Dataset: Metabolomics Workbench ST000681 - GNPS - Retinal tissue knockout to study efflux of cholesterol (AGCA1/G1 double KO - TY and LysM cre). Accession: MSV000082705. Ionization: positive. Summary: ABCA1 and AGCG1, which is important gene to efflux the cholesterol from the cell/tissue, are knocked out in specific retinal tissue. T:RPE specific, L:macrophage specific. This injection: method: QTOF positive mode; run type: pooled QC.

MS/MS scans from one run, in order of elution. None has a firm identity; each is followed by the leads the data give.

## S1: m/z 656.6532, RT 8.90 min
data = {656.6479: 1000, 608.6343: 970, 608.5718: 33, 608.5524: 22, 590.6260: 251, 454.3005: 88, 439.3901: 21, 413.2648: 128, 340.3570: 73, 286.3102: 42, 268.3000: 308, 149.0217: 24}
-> Formula candidates: C41H86NO4+ (score 0.35, explains 56%). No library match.

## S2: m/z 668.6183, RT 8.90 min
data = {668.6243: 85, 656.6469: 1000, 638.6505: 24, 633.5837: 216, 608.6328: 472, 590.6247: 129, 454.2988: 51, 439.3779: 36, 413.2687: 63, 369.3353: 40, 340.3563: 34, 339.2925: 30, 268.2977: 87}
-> Ion formula C41H82NO5+; adduct and structure open. Some main peaks are unassigned, so the spectrum may be mixed.

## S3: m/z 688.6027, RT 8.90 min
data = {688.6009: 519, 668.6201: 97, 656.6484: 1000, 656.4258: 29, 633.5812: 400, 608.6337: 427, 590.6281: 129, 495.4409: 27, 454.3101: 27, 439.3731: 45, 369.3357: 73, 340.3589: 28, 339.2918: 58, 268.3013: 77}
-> Ion formula C42H83KNO3+; adduct and structure open. This ion alone may not settle the call.

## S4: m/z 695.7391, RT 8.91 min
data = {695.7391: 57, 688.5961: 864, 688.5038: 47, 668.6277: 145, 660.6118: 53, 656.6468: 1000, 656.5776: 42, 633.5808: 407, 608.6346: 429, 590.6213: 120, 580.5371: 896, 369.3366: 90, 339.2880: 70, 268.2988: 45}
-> Reads as inorganic or metal-containing ion. Estimated probability 0.80.

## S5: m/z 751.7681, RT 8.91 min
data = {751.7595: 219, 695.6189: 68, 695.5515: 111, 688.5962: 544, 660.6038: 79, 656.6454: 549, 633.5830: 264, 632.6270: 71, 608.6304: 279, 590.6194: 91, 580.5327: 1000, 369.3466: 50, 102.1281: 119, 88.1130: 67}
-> Small ions: 102.1281 C6H16N+, 88.1130 C5H14N+. No confident formula. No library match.

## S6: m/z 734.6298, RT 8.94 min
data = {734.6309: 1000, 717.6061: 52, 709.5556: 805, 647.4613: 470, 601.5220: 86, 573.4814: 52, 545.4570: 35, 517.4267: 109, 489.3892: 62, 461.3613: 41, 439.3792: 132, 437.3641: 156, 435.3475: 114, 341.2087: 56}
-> Ion formula C45H84NO6+; adduct and structure open.

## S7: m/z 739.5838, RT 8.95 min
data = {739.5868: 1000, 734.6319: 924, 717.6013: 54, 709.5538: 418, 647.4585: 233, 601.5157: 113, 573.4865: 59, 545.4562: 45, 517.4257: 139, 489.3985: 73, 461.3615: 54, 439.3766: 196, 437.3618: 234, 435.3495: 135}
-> Ion formula C45H80NaO6+; adduct and structure open. This ion alone may not settle the call.

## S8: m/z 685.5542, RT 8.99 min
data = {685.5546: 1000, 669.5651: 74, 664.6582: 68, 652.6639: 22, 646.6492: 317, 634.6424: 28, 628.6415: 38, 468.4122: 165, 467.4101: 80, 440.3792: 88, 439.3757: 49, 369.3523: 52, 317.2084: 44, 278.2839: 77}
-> Tentative composition C45H74NaO3+. This ion alone may not settle the call.

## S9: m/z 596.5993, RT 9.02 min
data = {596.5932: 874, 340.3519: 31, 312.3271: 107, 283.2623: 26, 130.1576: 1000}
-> Tentative composition C38H78NO3+. This spectrum alone may not be enough to confirm it.

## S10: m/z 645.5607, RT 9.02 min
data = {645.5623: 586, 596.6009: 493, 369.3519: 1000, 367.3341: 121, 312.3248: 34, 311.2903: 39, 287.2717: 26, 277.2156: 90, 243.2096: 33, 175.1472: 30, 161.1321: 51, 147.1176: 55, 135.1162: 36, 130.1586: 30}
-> A weak lead: CE 18:4, C45H72O2, [M+H]+. Estimated probability 0.58.
Peaks:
645.5623: C45H73O2+ precursor
369.3519: C27H45+
367.3341: C27H43+
277.2156: C18H29O2+
161.1321: C12H17+
147.1176: C11H15+

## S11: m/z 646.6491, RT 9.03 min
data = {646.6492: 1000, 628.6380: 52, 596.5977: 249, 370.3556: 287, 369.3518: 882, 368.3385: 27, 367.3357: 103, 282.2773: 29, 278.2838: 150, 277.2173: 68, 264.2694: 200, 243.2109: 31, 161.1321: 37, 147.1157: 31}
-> Tentative composition C43H84NO2+.

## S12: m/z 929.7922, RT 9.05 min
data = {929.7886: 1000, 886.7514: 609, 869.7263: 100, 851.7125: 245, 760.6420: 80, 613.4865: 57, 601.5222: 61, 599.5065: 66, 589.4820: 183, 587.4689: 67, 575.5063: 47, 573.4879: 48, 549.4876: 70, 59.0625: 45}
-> Tentative composition C57H105N2O7+. This ion alone may not settle the call. Estimated probability 0.62.
Peaks:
929.7886: C57H105N2O7+ precursor
886.7514: C55H100NO7+ (loss of C2H5N)
869.7263: C55H97O7+ (loss of C2H8N2)
851.7125: C55H95O6+ (loss of C2H10N2O)
760.6420: C47H86NO6+
601.5222: C39H69O4+
599.5065: C39H67O4+
589.4820: C37H65O5+
587.4689: C37H63O5+
575.5063: C37H67O4+
573.4879: C37H65O4+
549.4876: C35H65O4+

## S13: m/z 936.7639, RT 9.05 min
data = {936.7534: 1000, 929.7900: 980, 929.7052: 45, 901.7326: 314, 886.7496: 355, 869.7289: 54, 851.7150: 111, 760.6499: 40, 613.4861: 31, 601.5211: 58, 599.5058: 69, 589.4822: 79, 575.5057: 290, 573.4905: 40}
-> Ion formula C57H103NNaO7+; adduct and structure open. This ion alone may not settle the call.

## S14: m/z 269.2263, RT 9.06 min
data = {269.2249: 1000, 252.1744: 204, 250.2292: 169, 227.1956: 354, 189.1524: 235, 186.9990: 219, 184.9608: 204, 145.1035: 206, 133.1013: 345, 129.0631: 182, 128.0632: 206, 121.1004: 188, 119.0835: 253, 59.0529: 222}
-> Tentative composition C20H29+. This scan alone may not settle the call. Some main peaks are unassigned, so the spectrum may be mixed.

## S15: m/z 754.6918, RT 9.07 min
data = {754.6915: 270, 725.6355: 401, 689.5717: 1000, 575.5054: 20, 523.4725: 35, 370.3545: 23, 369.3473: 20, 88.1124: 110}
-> Ion formula C46H92NO6+; adduct and structure open. This scan alone may not settle the call. Some main peaks are unassigned, so the spectrum may be mixed.

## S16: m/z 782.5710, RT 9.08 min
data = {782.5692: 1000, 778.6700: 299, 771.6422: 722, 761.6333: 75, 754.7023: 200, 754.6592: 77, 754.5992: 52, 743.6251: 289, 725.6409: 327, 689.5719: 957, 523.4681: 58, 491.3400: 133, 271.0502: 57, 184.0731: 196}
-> Tentative composition C44H81NO8P+.

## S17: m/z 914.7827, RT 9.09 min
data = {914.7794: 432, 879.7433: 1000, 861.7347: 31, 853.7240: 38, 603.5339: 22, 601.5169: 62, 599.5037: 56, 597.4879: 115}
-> Tentative composition C57H104NO7+.
Peaks:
914.7794: C57H104NO7+ precursor
879.7433: C57H99O6+ (loss of H2O + NH3)
601.5169: C39H69O4+
599.5037: C39H67O4+
597.4879: C39H65O4+

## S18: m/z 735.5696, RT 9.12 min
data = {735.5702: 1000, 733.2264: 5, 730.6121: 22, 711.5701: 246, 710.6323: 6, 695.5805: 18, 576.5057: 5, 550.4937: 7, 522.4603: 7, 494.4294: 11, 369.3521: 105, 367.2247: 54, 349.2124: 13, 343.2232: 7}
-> A weak lead: CE 22:6;O, C49H76O3, [M+Na]+. Estimated probability 0.55.
Peaks:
735.5702: C49H76NaO3+ precursor
369.3521: C27H45+
349.2124: C22H30NaO2+

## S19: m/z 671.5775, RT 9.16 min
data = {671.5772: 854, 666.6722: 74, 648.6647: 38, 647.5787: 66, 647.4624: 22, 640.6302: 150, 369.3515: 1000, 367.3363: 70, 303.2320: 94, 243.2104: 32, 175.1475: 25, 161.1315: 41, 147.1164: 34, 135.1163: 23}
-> Probably CE 20:5, C47H74O2, as [M+H]+. Estimated probability 0.74.
Peaks:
671.5772: C47H75O2+ precursor
369.3515: C27H45+
367.3363: C27H43+
303.2320: C20H31O2+
161.1315: C12H17+

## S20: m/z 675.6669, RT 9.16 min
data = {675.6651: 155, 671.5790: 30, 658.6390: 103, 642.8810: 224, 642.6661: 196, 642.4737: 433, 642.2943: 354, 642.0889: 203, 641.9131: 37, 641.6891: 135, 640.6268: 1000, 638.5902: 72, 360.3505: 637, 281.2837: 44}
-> Precursor loses NH3 to 658.6390, H2O + NH3 to 640.6268. No confident formula. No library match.

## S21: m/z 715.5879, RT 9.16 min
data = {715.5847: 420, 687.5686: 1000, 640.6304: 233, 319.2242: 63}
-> Tentative composition C43H80NaO6+. This ion alone may not settle the call. Some main peaks are unassigned, so the spectrum may be mixed.

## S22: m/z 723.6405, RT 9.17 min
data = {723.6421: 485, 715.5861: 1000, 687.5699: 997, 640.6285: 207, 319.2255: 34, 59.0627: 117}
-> Tentative composition C47H83N2O3+. This ion alone may not settle the call. Some main peaks are unassigned, so the spectrum may be mixed.

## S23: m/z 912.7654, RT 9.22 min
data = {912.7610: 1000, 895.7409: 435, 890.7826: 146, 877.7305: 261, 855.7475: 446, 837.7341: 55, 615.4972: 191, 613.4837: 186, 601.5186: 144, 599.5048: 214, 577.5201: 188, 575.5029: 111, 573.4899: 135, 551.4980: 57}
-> Tentative composition C57H102NO7+.
Peaks:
912.7610: C57H102NO7+ precursor
895.7409: C57H99O7+ (loss of NH3)
877.7305: C57H97O6+ (loss of H2O + NH3)
855.7475: C55H99O6+ (loss of C2H3NO)
837.7341: C55H97O5+ (loss of C2H5NO2)
615.4972: C39H67O5+
613.4837: C39H65O5+
601.5186: C39H69O4+
599.5048: C39H67O4+
577.5201: C37H69O4+
575.5029: C37H67O4+
573.4899: C37H65O4+

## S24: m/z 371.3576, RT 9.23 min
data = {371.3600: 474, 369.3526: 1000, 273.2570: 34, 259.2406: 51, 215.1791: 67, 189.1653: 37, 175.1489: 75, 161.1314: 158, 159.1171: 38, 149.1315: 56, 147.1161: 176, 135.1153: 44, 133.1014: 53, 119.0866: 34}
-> Small ions: 147.1161 C11H15+, 133.1014 C10H13+. No confident formula. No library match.

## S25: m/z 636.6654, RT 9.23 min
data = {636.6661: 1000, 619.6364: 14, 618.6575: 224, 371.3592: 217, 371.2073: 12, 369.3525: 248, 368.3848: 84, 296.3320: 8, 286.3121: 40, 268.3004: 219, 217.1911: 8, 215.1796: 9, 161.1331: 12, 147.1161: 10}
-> Ion formula C42H86NO2+; adduct and structure open.

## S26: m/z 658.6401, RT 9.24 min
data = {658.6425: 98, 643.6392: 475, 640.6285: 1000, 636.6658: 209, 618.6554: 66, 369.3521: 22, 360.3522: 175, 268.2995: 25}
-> Reads as inorganic or metal-containing ion. Estimated probability 0.80.

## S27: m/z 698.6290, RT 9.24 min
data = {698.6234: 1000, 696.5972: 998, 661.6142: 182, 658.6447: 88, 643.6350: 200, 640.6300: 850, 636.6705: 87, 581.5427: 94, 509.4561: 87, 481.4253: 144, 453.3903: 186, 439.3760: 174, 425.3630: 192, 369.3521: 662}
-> Tentative composition C42H84NO6+.

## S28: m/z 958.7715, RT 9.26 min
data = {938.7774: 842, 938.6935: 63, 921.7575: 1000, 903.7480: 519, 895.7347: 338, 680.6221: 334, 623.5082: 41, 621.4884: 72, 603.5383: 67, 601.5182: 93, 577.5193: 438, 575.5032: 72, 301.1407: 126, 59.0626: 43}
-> Tentative composition C56H105NNaO9+. This ion alone may not settle the call.

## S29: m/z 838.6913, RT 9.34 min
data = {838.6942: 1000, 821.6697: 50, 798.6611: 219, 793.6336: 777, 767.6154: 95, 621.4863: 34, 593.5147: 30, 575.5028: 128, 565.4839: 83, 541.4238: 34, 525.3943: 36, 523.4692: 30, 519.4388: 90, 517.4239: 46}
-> Tentative composition C53H92NO6+. Estimated probability 0.77.
Peaks:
838.6942: C53H92NO6+ precursor
821.6697: C53H89O6+ (loss of NH3)
798.6611: C50H88NO6+ (loss of C3H4)
793.6336: C51H85O6+ (loss of C2H7N)
767.6154: C49H83O6+ (loss of C4H9N)
621.4863: C41H65O4+
575.5028: C37H67O4+
565.4839: C35H65O5+
541.4238: C35H57O4+
525.3943: C34H53O4+
519.4388: C33H59O4+
517.4239: C33H57O4+
